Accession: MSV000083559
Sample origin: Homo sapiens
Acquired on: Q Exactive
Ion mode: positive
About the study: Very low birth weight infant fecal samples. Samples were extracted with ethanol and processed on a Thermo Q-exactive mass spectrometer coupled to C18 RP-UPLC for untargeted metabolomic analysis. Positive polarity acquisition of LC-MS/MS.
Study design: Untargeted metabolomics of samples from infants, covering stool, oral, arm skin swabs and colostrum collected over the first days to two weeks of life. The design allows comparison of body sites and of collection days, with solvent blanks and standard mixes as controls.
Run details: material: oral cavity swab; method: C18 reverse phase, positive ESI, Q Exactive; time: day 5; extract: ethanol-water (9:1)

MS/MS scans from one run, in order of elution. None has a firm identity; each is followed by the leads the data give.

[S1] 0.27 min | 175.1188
MEDIUM (10–30 %): [60.0449 [C2H6NO+], 73.0288 [C3H5O2+], 84.0446 [C4H6NO+ (C2H9N3O lost)], 85.0286 [C4H5O2+ (C2H10N4 lost)], 86.0602 [C4H8NO+ (C2H7N3O lost)], 87.0442 [C4H7O2+ (C2H8N4 lost)], 98.0601 [C5H8NO+ (CH7N3O lost)], 111.0204, 113.0711 [C5H9N2O+ (CH6N2O lost)], 114.0552 [C5H8NO2+ (CH7N3 lost)], 130.0865, 130.0976 [C5H12N3O+ (CH3NO lost)], 133.0346, 145.0346, 158.0812, 158.0928 [C6H12N3O2+ (NH3 lost)]]
LARGE (> 30 %): [58.0657 [C3H8N+], 60.0561, 70.0655 [C4H8N+], 116.0707 [C5H10NO2+ (piece *CCCC(N)C(=O)O)], 159.0767, 175.1191 [C6H15N4O2+ precursor]]
What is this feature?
[M+H]+ of C6H14N4O2, probably Arginine, NC(N)=NCCCC(N)C(=O)O.
Structure candidates for C6H14N4O2 [M+H]+, most likely first: Arginine, NC(N)=NCCCC(N)C(=O)O, p=78%; something else, p=22%

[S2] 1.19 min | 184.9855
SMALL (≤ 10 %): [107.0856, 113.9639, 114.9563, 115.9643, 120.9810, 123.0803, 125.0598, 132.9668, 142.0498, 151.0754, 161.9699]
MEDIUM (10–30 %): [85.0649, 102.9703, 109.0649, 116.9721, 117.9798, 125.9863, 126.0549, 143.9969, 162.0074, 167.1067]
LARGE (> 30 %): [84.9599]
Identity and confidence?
No formula scored well. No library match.

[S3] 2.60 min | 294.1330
SMALL (≤ 10 %): [106.0369, 212.0998]
MEDIUM (10–30 %): [84.0445 [C4H6NO+], 105.0335 [C7H5O+], 150.0631, 211.0965 [C11H15O4+ (C4H5NO lost)]]
LARGE (> 30 %): [149.0597 [C9H9O2+]]
Annotation?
Ion C15H20NO5+, likely [M+H]+ of C15H19NO5; structure open.

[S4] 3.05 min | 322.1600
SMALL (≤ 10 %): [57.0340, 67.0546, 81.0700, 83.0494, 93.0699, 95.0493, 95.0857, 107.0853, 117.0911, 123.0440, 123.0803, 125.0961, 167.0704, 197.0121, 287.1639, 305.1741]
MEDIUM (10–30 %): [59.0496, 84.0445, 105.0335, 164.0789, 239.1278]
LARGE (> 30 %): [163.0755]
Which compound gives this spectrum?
Small ions: 84.0445 C4H6NO+, 59.0496 C3H7O+. Formula candidates: C12H24N3O7+ (91% of fragment height). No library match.

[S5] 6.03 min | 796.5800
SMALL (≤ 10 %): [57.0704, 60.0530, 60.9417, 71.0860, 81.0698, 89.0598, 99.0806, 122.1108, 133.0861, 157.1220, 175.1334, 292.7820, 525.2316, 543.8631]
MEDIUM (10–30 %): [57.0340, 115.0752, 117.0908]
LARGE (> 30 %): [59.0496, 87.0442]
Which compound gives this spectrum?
Small ions: 99.0806 C6H11O+, 87.0442 C4H7O2+, 81.0698 C6H9+, 59.0496 C3H7O+, 57.0340 C3H5O+. No formula scored well. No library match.
